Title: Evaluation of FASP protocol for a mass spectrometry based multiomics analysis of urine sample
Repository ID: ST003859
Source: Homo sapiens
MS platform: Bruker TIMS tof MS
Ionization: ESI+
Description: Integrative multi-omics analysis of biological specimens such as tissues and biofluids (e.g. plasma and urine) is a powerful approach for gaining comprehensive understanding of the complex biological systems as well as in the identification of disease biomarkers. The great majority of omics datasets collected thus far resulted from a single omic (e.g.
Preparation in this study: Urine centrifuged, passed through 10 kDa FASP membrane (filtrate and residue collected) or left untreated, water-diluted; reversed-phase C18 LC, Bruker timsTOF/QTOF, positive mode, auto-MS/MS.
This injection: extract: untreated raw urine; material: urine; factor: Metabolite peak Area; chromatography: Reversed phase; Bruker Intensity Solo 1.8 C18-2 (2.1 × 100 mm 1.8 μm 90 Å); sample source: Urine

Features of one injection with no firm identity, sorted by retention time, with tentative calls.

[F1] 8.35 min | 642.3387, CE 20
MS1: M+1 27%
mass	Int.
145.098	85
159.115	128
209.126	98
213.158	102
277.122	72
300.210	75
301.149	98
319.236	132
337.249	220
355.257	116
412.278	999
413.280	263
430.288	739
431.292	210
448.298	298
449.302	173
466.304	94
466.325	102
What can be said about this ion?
Fragments: 449.302 C30H41O3+, 448.298 C26H42NO5+, 337.249 C24H33O+. Ion C32H52NO12+, likely [M+H]+ of C32H51NO12; structure open.
Structure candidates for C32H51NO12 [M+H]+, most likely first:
- CC(CCC(=O)NCC(=O)O)C1CCC2C3C(O)CC4CC(OC5OC(C(=O)O)C(O)C(O)C5O)CCC4(C)C3CC(O)C12C: 0.38
- CC(CCC(=O)NCC(=O)O)C1CCC2C3CCC4CC(OC5OC(C(=O)O)C(O)C(O)C5O)CC(O)C4(C)C3CC(O)C12C: 0.07
- none of these: 0.55

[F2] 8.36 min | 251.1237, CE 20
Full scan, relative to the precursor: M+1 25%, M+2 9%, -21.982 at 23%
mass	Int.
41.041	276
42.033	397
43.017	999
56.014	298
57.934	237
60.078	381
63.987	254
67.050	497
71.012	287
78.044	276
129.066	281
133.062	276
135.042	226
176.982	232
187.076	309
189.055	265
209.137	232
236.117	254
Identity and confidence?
Ion formula probably C14H19O4+. This scan alone may not settle the call. Much of the strong signal is not assigned to this ion.

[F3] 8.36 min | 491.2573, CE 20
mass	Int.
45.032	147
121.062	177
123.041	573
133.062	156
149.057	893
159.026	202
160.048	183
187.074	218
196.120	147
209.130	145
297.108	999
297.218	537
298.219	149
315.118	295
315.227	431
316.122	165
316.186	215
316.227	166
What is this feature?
Neutral losses: C6H8O6 to 315.227. Fragments with one fitting formula: 45.032 C2H5O+. The spectrum may be mixed.

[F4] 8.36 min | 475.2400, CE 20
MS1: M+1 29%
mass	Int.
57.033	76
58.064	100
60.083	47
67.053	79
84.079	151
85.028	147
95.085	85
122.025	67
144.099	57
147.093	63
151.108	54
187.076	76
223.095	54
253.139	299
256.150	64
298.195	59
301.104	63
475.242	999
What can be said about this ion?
Ion formula probably C22H39N2O7S+. This scan alone may not settle the call.
Structure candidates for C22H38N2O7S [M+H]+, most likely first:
- CCCCCC=CC(CC(=O)OC(CC(=O)[O-])C[N+](C)(C)C)SCC(NC(C)=O)C(=O)O (in silico): 0.11
- none of these: 0.89

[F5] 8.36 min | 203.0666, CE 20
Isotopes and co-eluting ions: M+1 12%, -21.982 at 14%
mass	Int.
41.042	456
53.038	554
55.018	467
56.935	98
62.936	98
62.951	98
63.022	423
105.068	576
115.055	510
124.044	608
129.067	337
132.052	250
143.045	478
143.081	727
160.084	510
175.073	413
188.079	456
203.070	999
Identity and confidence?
Neutral losses: CO to 175.073, C2H4O2 to 143.045, C2H2O3 to 129.067. Ion formula C12H11O3+; adduct and structure open. This scan alone may not settle the call.

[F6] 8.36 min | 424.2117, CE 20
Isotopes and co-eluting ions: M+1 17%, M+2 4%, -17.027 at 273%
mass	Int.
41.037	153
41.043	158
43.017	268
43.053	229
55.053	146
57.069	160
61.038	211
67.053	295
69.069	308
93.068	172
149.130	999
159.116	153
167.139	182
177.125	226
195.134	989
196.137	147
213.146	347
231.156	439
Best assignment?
Ion C18H34NO10+, likely [M+NH4]+ of C18H30O10; structure open. This scan alone may not settle the call.

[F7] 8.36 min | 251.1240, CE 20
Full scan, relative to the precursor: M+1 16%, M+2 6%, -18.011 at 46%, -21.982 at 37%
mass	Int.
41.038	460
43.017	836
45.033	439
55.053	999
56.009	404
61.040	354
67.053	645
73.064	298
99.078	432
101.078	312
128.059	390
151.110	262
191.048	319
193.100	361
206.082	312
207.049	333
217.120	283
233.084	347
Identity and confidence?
Ion formula C14H19O4+; adduct and structure open. This scan alone may not settle the call.

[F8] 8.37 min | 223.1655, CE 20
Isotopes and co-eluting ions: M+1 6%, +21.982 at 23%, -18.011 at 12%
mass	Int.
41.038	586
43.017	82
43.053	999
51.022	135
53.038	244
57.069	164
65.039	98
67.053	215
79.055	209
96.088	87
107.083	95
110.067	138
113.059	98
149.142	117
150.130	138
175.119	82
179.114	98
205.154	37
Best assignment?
Ion formula probably C14H23O2+. This scan alone may not settle the call.
